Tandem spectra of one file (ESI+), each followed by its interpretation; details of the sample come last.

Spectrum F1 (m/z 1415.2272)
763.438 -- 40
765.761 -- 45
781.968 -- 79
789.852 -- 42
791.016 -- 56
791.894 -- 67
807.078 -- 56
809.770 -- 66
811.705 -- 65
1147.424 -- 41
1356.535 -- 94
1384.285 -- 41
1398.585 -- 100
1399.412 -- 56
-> Best ion formula, uncertain: C98H160NO4+. This ion alone may not settle the call. Much of the strong signal is not assigned to this ion. RT = 4316 s

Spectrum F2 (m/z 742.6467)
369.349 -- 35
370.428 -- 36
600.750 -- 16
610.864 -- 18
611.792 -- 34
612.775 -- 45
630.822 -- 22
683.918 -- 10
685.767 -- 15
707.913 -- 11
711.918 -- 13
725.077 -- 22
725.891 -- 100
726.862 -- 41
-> Best ion formula, uncertain: C51H84NO2+. RT = 4319 s

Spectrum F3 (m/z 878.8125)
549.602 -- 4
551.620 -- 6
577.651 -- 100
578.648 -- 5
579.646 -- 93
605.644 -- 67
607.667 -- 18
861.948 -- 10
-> The ion is C55H108NO6+. This scan alone may not settle the call. Confidence 0.98. RT = 4323 s.
Annotated peaks: m/z 579.646 C40H83O+

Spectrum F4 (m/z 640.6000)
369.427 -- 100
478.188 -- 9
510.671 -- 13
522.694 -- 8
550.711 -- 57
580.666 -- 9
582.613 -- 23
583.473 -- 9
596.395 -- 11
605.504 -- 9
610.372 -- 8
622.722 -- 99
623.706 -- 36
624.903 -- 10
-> Best ion formula, uncertain: C43H78NO2+. This scan alone may not settle the call. RT = 4323 s

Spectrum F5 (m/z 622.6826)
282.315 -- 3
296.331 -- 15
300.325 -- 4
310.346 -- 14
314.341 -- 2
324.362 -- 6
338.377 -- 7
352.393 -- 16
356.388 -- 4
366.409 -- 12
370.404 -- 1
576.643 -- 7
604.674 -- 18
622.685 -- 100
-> C42H88NO+; most likely C42H87NO as [M+H]+. No structure assigned. Confidence 0.83. RT = 4324 s.
Annotated peaks: m/z 282.315 C19H40N+; m/z 296.331 C20H42N+; m/z 300.325 C19H42NO+; m/z 310.346 C21H44N+; m/z 314.341 C20H44NO+; m/z 324.362 C22H46N+; m/z 338.377 C23H48N+; m/z 352.393 C24H50N+; m/z 356.388 C23H50NO+; m/z 366.409 C25H52N+; m/z 370.404 C24H52NO+; m/z 576.643 C40H82N+ (loss of C2H6O); m/z 604.674 C42H86N+ (loss of H2O); m/z 622.685 C42H88NO+ (precursor)

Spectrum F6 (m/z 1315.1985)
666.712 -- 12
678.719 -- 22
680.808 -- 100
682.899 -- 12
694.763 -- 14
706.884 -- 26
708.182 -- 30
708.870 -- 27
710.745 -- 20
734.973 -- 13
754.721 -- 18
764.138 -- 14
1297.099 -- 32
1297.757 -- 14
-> Best ion formula, uncertain: C90H156NO4+. This ion alone may not settle the call. Much of the strong signal is not assigned to this ion. RT = 4333 s

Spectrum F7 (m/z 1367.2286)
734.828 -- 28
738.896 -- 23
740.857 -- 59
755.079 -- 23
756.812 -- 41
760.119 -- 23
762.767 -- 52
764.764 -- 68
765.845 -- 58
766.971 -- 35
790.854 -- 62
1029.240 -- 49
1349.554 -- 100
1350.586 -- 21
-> Best ion formula, uncertain: C94H160NO4+. This ion alone may not settle the call. Much of the strong signal is not assigned to this ion. RT = 4340 s

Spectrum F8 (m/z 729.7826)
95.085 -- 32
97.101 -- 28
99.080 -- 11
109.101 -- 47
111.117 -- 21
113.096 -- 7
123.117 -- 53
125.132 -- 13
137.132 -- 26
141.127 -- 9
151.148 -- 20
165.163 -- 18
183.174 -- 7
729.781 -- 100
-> Candidate ion formulas, none certain: C51H101O+ (score 0.75, explains 93%). The first would be C51H100O as [M+H]+. Under C51H101O+: peaks explained: 183.174 C12H23O+, 165.163 C12H21+, 151.148 C11H19+, 141.127 C9H17O+, 137.132 C10H17+, 125.132 C9H17+, 123.117 C9H15+, 113.096 C7H13O+, 111.117 C8H15+, 109.101 C8H13+, 99.080 C6H11O+, 97.101 C7H13+, 95.085 C7H11+. RT = 4341 s

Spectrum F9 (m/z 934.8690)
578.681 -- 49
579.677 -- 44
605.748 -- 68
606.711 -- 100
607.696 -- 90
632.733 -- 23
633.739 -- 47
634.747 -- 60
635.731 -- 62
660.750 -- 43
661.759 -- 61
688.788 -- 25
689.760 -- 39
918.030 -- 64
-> Best ion formula, uncertain: C59H114NO6+. What was isolated is the M+2 isotope of that ion. RT = 4344 s

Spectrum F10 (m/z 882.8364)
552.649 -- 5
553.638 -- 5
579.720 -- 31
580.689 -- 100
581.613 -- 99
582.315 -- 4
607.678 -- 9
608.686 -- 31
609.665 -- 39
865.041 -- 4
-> Best ion formula, uncertain: C55H110NO6+. What was isolated is the M+2 isotope of that ion. RT = 4345 s

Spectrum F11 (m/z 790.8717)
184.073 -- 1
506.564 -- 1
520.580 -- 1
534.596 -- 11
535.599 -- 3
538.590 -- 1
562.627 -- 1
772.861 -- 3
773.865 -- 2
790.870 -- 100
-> Tentatively N,N-dioctadecyloctadecan-1-amine oxide, CCCCCCCCCCCCCCCCCC[N+]([O-])(CCCCCCCCCCCCCCCCCC)CCCCCCCCCCCCCCCCCC or a related isomer (C54H111NO, [M+H]+). Confidence 0.60. RT = 4346 s.
Annotated peaks: m/z 506.564 C35H72N+; m/z 520.580 C36H74N+; m/z 534.596 C37H76N+; m/z 538.590 C36H76NO+; m/z 562.627 C39H80N+; m/z 772.861 C54H110N+ (loss of H2O); m/z 790.870 C54H112NO+ (precursor)
Candidates for C54H111NO [M+H]+, with the chance of each: N,N-dioctadecyloctadecan-1-amine oxide, CCCCCCCCCCCCCCCCCC[N+]([O-])(CCCCCCCCCCCCCCCCCC)CCCCCCCCCCCCCCCCCC (60%); none of these (40%)

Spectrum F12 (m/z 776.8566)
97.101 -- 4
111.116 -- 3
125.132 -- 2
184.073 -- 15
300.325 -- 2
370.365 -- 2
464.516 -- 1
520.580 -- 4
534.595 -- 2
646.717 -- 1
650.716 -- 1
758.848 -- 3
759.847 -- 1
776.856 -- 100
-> Precursor loses H2O to 758.848. Small ions: 125.132 C9H17+, 111.116 C8H15+, 97.101 C7H13+. RT = 4347 s

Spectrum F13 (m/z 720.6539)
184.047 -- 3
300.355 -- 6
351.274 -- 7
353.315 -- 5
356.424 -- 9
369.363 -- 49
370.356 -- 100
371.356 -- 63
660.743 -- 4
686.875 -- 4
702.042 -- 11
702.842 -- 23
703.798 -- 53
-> Best ion formula, uncertain: C45H86NO5+. This scan alone may not settle the call. Confidence 0.78. RT = 4349 s

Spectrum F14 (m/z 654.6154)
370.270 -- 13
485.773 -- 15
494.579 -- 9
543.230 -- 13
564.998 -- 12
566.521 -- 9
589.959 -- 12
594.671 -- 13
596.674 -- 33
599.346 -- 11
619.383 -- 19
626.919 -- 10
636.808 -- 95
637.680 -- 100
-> Best ion formula, uncertain: C44H80NO2+. This scan alone may not settle the call. RT = 4352 s

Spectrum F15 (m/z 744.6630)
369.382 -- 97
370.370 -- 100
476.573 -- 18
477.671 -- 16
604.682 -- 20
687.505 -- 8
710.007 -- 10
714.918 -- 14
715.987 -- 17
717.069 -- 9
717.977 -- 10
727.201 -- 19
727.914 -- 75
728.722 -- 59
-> Best ion formula, uncertain: C51H86NO2+. RT = 4356 s

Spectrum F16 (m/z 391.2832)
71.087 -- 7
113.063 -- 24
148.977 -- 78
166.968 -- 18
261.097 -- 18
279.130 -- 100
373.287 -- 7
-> Best ion formula, uncertain: C22H40NaO4+. This scan alone may not settle the call. Much of the strong signal is not assigned to this ion. RT = 4362 s

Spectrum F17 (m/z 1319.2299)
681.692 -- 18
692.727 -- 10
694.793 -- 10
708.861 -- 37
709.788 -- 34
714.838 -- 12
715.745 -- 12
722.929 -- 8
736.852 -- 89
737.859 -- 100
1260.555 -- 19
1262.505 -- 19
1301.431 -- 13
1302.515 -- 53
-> Best ion formula, uncertain: C90H160NO4+. This ion alone may not settle the call. Much of the strong signal is not assigned to this ion. RT = 4365 s

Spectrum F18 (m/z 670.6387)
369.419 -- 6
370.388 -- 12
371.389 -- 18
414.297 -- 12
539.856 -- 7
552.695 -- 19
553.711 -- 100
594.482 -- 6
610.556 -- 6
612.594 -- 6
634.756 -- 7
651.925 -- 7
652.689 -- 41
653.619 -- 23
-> Likely inorganic or metal-containing ion. This scan alone may not settle the call. Confidence 0.77. RT = 4368 s

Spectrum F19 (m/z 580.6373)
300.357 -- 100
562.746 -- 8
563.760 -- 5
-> Best ion formula, uncertain: C39H82NO+. This scan alone may not settle the call. RT = 4370 s

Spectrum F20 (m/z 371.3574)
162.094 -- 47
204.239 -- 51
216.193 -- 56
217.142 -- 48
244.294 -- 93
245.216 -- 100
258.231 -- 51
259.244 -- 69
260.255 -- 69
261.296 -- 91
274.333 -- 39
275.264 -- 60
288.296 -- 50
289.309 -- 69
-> Best ion formula, uncertain: C27H45+. What was isolated is the M+2 isotope of that ion. RT = 4374 s

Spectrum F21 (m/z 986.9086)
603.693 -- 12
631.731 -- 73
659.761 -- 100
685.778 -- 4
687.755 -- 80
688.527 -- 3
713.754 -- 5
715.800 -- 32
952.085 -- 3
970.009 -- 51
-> Best ion formula, uncertain: C63H120NO6+. RT = 4375 s

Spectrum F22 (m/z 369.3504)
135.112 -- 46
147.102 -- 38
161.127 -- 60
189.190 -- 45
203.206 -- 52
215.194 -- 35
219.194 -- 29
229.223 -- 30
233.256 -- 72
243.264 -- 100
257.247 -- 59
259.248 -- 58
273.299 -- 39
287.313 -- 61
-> The ion is C27H45+. This scan alone may not settle the call. Much of the strong signal is not assigned to this ion. RT = 4377 s

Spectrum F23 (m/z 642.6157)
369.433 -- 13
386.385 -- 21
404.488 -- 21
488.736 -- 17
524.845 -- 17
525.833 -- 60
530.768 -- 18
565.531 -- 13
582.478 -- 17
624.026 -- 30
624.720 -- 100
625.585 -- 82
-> Best ion formula, uncertain: C43H80NO2+. This scan alone may not settle the call. RT = 4377 s

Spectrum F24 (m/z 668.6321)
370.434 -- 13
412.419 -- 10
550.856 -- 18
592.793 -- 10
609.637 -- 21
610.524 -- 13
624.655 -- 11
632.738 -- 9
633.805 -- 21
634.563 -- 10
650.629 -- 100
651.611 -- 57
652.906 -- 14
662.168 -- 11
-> Best ion formula, uncertain: C45H82NO2+. RT = 4391 s

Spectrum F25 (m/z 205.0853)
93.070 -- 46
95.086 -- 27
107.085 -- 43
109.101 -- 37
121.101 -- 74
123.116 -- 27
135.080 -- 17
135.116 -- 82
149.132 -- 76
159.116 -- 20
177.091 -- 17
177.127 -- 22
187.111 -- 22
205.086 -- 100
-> The ion is C12H13O3+. RT = 4394 s

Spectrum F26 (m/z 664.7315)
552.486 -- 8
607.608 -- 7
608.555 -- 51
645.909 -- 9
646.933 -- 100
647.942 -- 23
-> Likely inorganic or metal-containing ion. Confidence 0.80. RT = 4397 s

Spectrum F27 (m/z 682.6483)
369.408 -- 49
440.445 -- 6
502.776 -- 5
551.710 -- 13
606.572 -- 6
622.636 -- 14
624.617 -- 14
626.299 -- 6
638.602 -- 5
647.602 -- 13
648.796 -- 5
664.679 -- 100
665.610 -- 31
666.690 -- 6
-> Best ion formula, uncertain: C46H84NO2+. This scan alone may not settle the call. RT = 4398 s

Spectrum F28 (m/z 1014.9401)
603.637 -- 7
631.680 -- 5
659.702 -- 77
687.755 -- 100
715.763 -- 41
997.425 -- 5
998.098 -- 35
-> Best ion formula, uncertain: C65H124NO6+. Confidence 0.75. RT = 4402 s.
Annotated peaks: m/z 603.637 C42H83O+; m/z 659.702 C46H91O+; m/z 715.763 C50H99O+

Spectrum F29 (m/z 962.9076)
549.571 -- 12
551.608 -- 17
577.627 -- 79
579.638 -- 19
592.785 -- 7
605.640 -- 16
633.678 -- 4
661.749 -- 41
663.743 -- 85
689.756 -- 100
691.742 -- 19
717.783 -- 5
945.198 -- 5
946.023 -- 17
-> Best ion formula, uncertain: C61H120NO6+. Confidence 0.81. RT = 4410 s.
Annotated peaks: m/z 551.608 C38H79O+; m/z 577.627 C40H81O+; m/z 579.638 C40H83O+; m/z 689.756 C48H97O+; m/z 717.783 C50H101O+

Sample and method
Source: Homo sapiens
Acquired on: LTQ Orbitrap Velos
Time: 24 h
Method: lipidomics LC-MS/MS, HSST3 column, positive mode
Treatment: icMERS-CoV infection
Material: primary lung fibroblasts
Project: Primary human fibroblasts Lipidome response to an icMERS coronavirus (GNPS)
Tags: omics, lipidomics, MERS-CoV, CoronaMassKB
